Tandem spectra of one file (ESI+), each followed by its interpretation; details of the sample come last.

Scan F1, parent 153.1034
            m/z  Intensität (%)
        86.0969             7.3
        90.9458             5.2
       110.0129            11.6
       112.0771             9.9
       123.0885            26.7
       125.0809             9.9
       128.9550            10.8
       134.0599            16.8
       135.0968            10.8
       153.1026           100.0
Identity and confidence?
Ion formula C8H13N2O+; adduct and structure open. A better scan would help confirm this. RT 3.5 min.

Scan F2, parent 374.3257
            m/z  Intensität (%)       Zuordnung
        86.0820             4.8
        95.0867             4.1        C7H11+
       127.0933             3.3
       136.9325             3.6
       137.1072             3.7
       151.1432             4.0
       167.0997             3.4
       190.0295             3.7
       198.0951             3.8
       204.9836             3.2
       208.1182             5.1
       211.0225             4.0
       229.1631             3.3
       236.0554             4.3
       255.2332           100.0     C16H31O2+
       256.2372            10.9
       257.2510             3.3
       280.1320             3.2
       290.1169             4.9
       318.1635             3.8
       319.0837             3.3
       374.3271            50.0     precursor
Which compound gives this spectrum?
Tentatively bis(2-hydroxyethyl)-methyl-(2-tetradecanoyloxyethyl)azanium, CCCCCCCCCCCCCC(=O)OCC[N+](C)(CCO)CCO or a related isomer (C21H44NO4, [M]+). A better scan would help confirm this. RT 4.3 min.
Ranked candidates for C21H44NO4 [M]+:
bis(2-hydroxyethyl)-methyl-(2-tetradecanoyloxyethyl)azanium, CCCCCCCCCCCCCC(=O)OCC[N+](C)(CCO)CCO: 68%
something else: 32%

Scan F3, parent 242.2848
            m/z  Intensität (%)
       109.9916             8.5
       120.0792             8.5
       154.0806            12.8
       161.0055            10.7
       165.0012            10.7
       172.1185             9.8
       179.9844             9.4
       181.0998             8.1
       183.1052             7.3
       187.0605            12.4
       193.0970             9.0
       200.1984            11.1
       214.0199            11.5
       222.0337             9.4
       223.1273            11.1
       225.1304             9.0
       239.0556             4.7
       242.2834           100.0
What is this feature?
Ion formula probably C16H36N+. A better scan would help confirm this. RT 4.7 min.

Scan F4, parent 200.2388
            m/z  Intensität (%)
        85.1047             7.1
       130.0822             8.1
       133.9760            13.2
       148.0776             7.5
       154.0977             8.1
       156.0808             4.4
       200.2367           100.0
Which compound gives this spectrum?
Ion formula probably C13H30N+. A better scan would help confirm this. RT 8.7 min.

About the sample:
Organism listed for the study: Escherichia coli
MS platform: maXis 4G
Run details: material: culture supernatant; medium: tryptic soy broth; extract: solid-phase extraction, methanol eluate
Data set: AMG Bloom Attack
Keywords: bacteria, cultures, bloom
